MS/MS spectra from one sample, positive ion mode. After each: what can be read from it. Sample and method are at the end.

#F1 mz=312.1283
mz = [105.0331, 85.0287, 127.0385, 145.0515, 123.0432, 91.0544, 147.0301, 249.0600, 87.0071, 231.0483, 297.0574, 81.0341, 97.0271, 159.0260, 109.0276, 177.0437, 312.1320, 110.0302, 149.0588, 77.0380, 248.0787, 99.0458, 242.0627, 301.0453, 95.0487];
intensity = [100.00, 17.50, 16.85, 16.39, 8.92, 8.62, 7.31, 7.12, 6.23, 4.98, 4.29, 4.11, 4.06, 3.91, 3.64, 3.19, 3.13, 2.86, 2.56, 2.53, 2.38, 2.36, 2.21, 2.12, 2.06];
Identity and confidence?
Ranked ion formulas (unconfirmed): C11H22NO9+, score 0.81. Assuming C11H22NO9+: assigned ions: 249.0600 C9H13O8+, 127.0385 C6H7O3+, 123.0432 C7H7O2+, 105.0331 C7H5O+, 91.0544 C7H7+, 87.0071 C3H3O3+, 85.0287 C4H5O2+, 81.0341 C5H5O+. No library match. Retention time: 66 s.

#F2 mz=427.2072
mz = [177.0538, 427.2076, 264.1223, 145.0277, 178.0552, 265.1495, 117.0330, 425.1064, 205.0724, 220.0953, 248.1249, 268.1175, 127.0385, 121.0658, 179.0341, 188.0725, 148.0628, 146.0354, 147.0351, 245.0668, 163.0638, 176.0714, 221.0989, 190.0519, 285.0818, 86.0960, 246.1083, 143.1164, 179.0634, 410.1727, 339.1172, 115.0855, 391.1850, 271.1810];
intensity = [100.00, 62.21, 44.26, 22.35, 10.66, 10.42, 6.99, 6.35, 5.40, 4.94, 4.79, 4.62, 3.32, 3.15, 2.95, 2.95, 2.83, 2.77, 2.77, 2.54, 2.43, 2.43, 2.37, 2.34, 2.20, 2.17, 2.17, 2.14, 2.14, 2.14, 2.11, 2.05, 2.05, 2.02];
ann = ["C10H9O3+", "C20H31N2O8+ (precursor)", "C14H18NO4+", "C9H5O2+", "", "", "C8H5O+", "", "", "C12H14NO3+", "", "C13H18NO5+", "", "", "", "", "", "", "", "", "", "", "", "", "", "", "", "", "", "", "", "", "", ""]
Which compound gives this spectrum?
Likely formula C20H30N2O8 ([M+H]+, ion C20H31N2O8+). A better scan would help confirm this. Retention time: 76 s.
Chance of each structure for C20H30N2O8 [M+H]+: 0.17 COc1cc(C=CC(=O)NCCCCNCC(=O)C(O)C(O)C(O)CO)ccc1O (in silico) | 0.83 none of these

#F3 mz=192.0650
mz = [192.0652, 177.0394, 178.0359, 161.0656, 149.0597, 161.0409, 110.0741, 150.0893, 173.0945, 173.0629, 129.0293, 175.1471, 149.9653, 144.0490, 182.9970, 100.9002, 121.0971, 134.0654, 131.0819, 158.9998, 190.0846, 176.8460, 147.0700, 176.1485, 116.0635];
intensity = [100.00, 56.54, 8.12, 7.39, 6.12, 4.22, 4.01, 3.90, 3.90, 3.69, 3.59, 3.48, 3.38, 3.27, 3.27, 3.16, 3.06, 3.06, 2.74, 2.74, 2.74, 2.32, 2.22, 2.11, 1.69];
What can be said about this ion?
Ion formula C10H10NO3+; adduct and structure open. A better scan would help confirm this. Retention time: 87 s.

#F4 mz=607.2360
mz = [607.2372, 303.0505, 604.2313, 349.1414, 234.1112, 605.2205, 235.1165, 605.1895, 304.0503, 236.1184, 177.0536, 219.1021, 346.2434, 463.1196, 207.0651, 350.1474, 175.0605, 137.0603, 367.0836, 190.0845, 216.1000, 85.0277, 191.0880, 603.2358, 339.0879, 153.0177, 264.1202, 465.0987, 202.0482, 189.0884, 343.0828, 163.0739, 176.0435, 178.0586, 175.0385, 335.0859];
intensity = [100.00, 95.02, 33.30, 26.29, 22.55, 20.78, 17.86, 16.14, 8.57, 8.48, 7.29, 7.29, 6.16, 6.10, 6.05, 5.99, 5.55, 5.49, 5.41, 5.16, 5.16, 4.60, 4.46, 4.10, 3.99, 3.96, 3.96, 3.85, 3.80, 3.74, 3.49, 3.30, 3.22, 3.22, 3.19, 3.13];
ann = ["C28H40NaO13+ (precursor)", "C15H11O7+", "", "C20H22NaO4+", "", "", "C10H19O6+", "", "", "", "C10H9O3+", "C13H15O3+", "", "C20H24NaO11+", "C11H11O4+", "", "C7H11O5+", "C8H9O2+", "C11H20NaO12+", "", "", "C4H5O2+", "", "", "C10H20NaO11+", "C7H5O4+", "", "C19H22NaO12+", "", "", "", "", "", "", "", ""]
Best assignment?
Best ion formula, uncertain: C28H40NaO13+. A better scan would help confirm this. Retention time: 142 s.
Chance of each structure for C28H40O13 [M+Na]+: 0.14 COc1cc(CC(CO)C(COC2OC(CO)C(O)C(O)C2O)Cc2cc(OC)c(O)c(OC)c2)cc(OC)c1O | 0.08 COc1cc(CC(CO)C(CO)Cc2cc(OC)c(OC3OC(CO)C(O)C(O)C3O)c(OC)c2)cc(OC)c1O | 0.78 none of these

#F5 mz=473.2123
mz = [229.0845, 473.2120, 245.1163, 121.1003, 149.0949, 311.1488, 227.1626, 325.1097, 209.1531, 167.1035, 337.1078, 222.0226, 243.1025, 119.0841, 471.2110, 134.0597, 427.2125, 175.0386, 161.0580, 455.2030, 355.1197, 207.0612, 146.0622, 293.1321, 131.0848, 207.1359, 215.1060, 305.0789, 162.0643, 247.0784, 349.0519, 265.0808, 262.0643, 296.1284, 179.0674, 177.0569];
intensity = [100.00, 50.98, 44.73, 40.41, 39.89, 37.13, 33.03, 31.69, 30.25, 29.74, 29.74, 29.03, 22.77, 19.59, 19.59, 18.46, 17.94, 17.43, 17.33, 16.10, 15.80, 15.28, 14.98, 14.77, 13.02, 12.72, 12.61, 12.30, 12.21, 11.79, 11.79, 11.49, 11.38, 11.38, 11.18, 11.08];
ann = ["C14H13O3+", "C24H34NaO8+ (precursor)", "C15H17O3+", "C9H13+", "C10H13O+", "C16H23O6+", "C11H24NaO3+", "", "C13H21O2+", "C8H16NaO2+", "", "", "", "", "", "", "", "C10H7O3+", "C8H10NaO2+", "C24H32NaO7+", "", "", "", "", "C10H11+", "C11H20NaO2+", "C14H15O2+", "", "", "C8H16NaO7+", "", "", "", "", "C8H12NaO3+", ""]
Identity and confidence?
Best ion formula, uncertain: C24H34NaO8+. A better scan would help confirm this. Retention time: 176 s.

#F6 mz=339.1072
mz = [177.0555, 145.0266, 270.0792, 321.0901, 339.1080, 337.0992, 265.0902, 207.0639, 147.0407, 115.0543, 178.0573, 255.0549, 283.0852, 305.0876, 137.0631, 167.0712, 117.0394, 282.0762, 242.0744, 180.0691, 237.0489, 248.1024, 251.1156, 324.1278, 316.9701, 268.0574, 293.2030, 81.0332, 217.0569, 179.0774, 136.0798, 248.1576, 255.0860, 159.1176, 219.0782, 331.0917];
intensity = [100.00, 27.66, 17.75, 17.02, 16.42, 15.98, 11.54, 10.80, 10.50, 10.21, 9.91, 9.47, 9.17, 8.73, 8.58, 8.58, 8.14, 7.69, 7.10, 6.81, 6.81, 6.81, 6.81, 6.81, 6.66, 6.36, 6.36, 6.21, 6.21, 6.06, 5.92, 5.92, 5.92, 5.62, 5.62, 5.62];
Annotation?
Best ion formula, uncertain: C16H19O8+. Retention time: 182 s.

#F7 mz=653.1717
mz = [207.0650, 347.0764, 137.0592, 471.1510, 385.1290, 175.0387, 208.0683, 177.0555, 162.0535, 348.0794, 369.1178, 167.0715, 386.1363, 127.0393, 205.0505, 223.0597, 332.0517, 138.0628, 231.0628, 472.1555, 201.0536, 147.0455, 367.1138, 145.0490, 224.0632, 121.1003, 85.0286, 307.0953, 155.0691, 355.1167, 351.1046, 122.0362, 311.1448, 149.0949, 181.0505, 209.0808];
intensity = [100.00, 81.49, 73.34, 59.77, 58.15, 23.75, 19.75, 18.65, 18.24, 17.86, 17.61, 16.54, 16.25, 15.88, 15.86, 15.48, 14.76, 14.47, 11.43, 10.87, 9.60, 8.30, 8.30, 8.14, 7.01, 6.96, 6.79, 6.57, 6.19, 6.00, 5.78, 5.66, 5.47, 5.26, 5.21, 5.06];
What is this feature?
Low-mass fragments fit 127.0393 C6H7O3+, 121.1003 C9H13+, 85.0286 C4H5O2+. Formula: undetermined. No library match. Retention time: 184 s.

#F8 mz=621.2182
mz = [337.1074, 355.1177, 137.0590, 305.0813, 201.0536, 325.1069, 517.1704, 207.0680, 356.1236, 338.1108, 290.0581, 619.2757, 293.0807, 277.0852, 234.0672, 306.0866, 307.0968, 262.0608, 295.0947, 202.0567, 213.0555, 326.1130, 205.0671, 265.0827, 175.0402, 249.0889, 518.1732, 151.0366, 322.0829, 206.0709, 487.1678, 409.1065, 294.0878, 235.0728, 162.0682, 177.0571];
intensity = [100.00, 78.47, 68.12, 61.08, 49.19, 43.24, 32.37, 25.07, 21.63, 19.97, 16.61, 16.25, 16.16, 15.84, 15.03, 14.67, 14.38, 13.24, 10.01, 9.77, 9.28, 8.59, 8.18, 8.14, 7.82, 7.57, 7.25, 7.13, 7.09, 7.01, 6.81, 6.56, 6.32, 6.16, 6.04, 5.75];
ann = ["C20H17O5+", "C20H19O6+", "C8H9O2+", "C19H13O4+", "C12H9O3+", "C19H17O5+", "C26H29O11+", "", "", "", "C18H10O4+•", "", "C18H13O4+", "C18H13O3+", "C16H10O2+•", "", "C19H15O4+", "C17H10O3+•", "C18H15O4+", "", "", "", "", "", "", "", "", "", "", "", "", "", "", "", "", ""]
What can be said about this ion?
Tentatively COc1cc(C2Oc3c(OC)cc(C=CC(=O)OCC4OC(OC(C)(C)C(=O)O)C(O)C(O)C4O)cc3C2CO)ccc1O or a related isomer (C30H36O14, [M+H]+). Likely class: 2-arylbenzofuran flavonoids. Retention time: 211 s.
Chance of each structure for C30H36O14 [M+H]+: 0.56 COc1cc(C2Oc3c(OC)cc(C=CC(=O)OCC4OC(OC(C)(C)C(=O)O)C(O)C(O)C4O)cc3C2CO)ccc1O | 0.44 none of these

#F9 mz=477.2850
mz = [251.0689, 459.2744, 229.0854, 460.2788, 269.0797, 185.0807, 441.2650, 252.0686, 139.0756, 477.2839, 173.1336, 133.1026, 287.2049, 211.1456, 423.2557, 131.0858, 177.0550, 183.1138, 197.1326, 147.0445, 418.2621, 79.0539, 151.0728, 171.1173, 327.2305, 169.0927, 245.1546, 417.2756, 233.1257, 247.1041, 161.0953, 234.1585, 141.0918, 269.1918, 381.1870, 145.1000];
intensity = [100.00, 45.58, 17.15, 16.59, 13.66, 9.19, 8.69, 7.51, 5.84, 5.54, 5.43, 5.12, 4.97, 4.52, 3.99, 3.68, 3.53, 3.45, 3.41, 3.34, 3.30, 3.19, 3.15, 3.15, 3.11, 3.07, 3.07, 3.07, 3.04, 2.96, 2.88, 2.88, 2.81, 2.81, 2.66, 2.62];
ann = ["C16H11O3+", "C27H39O6+", "C14H13O3+", "", "", "C9H13O4+", "C27H37O5+", "", "C8H11O2+", "C27H41O7+ (precursor)", "", "", "", "", "", "", "", "", "", "", "", "", "", "", "", "", "", "", "", "", "", "", "", "", "", ""]
Best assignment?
Best ion formula, uncertain: C27H41O7+. Retention time: 230 s.

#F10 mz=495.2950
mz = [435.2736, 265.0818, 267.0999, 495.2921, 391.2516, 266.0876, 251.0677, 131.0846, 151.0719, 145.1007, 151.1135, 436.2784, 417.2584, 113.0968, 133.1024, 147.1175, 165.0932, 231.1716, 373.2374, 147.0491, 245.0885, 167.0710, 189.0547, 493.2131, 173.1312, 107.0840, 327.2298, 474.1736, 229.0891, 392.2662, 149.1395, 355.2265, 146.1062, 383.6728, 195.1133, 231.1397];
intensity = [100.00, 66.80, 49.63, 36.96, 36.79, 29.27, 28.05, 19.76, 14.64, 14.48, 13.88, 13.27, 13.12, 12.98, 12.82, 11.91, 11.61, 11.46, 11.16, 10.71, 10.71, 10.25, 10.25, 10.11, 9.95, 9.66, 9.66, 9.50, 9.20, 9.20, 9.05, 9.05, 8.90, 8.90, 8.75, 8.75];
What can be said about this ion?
Best ion formula, uncertain: C27H43O8+. Another ion of the same compound would help confirm this. Retention time: 231 s.

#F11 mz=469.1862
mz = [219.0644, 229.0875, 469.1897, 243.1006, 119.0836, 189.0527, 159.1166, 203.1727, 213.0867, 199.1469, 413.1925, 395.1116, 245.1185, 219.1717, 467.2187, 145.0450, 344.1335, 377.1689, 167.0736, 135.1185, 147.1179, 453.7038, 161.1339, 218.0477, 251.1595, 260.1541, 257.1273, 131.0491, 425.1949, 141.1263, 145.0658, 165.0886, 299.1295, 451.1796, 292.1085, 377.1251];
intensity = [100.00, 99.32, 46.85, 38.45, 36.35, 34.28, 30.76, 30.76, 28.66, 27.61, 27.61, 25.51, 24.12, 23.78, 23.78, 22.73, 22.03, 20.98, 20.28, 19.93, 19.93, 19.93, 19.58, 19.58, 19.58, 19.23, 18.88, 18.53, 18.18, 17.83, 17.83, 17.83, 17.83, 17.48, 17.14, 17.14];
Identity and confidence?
Mass differences fit CO2 to 425.1949. Low-mass fragments fit 159.1166 C12H15+. Formula: undetermined. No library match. Retention time: 240 s.

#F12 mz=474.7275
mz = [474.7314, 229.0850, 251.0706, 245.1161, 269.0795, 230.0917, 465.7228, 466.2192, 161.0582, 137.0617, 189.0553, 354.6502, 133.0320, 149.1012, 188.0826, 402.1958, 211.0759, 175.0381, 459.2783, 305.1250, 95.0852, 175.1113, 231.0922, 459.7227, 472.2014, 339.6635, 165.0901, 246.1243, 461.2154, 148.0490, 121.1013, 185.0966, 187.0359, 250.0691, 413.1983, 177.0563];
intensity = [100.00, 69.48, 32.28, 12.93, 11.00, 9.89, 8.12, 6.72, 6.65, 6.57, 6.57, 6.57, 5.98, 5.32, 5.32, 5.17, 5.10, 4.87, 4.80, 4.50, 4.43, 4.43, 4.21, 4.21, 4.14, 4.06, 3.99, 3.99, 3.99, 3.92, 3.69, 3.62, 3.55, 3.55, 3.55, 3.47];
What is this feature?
Low-mass fragments fit 121.1013 C9H13+, 95.0852 C7H11+. Formula: undetermined. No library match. Retention time: 253 s.

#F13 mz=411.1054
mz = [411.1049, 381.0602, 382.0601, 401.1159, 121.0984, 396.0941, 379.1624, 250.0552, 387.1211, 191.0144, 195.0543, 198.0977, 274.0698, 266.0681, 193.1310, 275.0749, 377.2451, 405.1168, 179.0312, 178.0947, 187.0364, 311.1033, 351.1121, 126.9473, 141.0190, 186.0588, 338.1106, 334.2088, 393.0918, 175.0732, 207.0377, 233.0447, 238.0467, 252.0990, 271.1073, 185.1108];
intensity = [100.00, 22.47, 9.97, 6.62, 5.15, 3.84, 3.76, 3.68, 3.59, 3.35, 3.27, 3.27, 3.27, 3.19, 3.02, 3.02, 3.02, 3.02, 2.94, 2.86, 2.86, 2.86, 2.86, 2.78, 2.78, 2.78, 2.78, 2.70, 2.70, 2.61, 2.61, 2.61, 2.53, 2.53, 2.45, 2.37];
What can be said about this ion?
Ion formula C20H20NaO8+; adduct and structure open. A better scan would help confirm this. Retention time: 274 s.

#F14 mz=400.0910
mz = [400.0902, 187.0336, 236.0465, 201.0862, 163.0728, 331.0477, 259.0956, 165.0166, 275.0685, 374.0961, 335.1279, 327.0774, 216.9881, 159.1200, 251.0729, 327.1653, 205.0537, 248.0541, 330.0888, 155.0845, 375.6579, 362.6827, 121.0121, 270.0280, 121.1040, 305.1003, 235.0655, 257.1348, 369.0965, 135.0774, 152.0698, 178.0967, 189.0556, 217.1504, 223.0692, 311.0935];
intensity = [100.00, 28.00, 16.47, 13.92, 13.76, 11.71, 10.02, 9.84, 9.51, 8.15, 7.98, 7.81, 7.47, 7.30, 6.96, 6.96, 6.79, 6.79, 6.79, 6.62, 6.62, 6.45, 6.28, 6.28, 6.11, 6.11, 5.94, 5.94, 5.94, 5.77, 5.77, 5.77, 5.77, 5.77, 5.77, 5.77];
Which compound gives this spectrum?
Low-mass fragments fit 155.0845 C12H11+. Formula: undetermined. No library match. Retention time: 276 s.

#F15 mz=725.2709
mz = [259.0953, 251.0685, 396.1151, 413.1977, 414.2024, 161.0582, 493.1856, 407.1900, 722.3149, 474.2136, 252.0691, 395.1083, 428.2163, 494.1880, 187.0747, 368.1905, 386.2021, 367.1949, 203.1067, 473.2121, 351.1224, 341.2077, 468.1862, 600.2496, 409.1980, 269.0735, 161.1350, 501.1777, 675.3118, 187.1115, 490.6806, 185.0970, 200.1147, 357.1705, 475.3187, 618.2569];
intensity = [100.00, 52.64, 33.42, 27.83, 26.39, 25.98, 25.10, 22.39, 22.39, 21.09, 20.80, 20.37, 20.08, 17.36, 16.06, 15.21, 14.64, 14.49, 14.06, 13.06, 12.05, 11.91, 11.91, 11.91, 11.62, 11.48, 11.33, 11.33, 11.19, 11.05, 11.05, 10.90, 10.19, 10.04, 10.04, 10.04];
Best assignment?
Ranked ion formulas (unconfirmed): C28H45N4O18+, score 0.12. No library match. Retention time: 289 s.

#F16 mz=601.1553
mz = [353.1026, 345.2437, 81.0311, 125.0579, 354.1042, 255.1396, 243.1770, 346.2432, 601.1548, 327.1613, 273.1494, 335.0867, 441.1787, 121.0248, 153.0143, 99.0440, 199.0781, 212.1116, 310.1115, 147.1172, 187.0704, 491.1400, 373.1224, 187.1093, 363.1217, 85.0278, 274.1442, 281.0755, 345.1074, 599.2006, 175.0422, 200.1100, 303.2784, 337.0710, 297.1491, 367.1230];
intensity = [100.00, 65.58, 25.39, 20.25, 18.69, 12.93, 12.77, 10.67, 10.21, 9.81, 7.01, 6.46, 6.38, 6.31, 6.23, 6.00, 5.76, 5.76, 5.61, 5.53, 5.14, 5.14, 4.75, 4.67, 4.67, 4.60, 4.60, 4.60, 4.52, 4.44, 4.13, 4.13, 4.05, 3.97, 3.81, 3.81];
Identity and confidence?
Low-mass fragments fit 147.1172 C11H15+, 99.0440 C5H7O2+. Formula: undetermined. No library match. Retention time: 301 s.

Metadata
Organism or sample type: Citrus sinensis
Acquired on: maXis 4G
Preparation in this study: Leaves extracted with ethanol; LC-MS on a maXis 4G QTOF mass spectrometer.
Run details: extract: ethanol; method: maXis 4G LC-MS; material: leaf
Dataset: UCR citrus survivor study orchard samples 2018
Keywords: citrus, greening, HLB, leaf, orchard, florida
